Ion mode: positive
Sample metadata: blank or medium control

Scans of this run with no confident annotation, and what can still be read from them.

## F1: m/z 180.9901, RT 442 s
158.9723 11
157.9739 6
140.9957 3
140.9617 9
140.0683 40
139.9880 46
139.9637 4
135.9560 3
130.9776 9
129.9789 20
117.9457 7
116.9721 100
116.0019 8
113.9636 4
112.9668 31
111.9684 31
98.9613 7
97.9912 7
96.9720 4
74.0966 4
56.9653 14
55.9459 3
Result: Likely inorganic or metal-containing ion.

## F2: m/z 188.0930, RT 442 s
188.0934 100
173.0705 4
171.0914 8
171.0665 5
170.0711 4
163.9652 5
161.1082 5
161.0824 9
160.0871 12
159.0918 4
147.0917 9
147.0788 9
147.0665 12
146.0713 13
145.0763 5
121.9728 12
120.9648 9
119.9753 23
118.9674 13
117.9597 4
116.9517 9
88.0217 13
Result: Ion formula probably C9H10N5+. The call may need more than this one scan.

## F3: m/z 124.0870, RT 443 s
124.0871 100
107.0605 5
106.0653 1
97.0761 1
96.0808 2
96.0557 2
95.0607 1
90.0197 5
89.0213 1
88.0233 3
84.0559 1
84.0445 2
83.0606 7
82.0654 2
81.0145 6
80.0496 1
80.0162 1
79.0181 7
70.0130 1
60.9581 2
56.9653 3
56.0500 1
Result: The ion is C6H10N3+.

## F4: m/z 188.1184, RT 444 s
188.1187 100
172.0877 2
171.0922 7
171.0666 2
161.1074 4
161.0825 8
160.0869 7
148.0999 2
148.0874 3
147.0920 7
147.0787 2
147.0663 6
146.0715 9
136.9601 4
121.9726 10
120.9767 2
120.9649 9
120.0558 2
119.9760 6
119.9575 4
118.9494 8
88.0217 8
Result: Ion formula probably C11H14N3+. The call may need more than this one scan.

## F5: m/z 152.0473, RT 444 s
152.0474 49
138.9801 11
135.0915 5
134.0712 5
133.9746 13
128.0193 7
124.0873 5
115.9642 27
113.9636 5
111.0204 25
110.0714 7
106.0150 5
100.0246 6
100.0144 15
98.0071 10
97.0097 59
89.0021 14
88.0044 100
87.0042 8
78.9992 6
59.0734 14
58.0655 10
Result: Ion formula probably C6H11KNO+. This ion alone may not settle the call. Much of the strong signal is not assigned to this ion.

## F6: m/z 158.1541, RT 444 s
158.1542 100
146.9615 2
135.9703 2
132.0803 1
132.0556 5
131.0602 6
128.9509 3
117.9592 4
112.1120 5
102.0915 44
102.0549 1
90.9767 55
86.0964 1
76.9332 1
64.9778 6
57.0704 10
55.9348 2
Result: Ion C9H20NO+, likely [M+H]+ of C9H19NO; structure open.

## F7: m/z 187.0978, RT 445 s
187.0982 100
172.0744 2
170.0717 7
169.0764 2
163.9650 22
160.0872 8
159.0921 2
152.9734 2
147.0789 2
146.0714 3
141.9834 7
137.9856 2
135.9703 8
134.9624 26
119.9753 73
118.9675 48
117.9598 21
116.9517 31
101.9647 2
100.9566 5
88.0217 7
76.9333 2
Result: Likely inorganic or metal-containing ion.

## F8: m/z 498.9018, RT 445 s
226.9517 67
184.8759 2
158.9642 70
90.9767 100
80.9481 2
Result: Probably not a sample metabolite as such: salt cluster ion, C7H3O10F6Na6+.
